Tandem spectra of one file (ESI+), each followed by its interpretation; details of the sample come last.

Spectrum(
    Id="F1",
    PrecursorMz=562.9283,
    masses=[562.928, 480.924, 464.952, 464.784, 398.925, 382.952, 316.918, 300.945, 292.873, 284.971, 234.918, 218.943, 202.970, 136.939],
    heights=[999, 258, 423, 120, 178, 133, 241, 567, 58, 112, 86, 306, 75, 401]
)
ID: Reads as inorganic or metal-containing ion. It comes off at 0.4 min.

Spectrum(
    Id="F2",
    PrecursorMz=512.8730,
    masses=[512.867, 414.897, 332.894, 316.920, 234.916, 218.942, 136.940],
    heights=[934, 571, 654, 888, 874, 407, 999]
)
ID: Reads as inorganic or metal-containing ion. It comes off at 0.4 min.

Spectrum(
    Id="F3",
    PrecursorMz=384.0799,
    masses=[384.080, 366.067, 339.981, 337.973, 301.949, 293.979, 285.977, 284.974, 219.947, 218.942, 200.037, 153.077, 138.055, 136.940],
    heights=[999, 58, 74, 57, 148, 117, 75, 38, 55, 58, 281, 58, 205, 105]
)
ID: Tentative composition C16H16F2N3O4S+. A better scan would help confirm this. It comes off at 0.4 min.

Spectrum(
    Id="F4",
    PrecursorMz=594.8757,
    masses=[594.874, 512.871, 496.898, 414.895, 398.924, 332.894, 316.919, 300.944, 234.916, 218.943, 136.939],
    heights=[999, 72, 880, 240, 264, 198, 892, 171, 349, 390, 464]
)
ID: Reads as inorganic or metal-containing ion. It comes off at 0.4 min.

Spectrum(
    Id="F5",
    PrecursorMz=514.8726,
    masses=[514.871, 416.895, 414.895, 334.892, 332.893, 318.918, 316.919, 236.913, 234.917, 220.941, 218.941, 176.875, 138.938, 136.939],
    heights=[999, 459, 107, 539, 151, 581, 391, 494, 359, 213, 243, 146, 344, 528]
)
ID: Reads as inorganic or metal-containing ion. It comes off at 0.4 min.

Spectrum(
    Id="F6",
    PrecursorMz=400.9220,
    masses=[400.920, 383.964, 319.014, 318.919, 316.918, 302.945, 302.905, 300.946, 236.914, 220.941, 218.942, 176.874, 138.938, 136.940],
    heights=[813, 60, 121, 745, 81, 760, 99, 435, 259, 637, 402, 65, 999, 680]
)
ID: Reads as inorganic or metal-containing ion. It comes off at 0.4 min.

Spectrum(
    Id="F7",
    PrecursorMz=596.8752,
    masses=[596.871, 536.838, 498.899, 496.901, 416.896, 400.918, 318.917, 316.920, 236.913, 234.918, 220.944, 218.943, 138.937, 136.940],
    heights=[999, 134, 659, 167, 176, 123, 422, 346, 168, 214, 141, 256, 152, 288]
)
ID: Reads as inorganic or metal-containing ion. It comes off at 0.4 min.

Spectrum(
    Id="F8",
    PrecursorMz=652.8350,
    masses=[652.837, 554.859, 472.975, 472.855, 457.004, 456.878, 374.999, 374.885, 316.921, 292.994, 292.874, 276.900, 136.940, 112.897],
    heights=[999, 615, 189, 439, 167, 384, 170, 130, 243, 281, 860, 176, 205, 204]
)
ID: Reads as inorganic or metal-containing ion. It comes off at 0.4 min.

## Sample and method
Run type: pooled QC
Method: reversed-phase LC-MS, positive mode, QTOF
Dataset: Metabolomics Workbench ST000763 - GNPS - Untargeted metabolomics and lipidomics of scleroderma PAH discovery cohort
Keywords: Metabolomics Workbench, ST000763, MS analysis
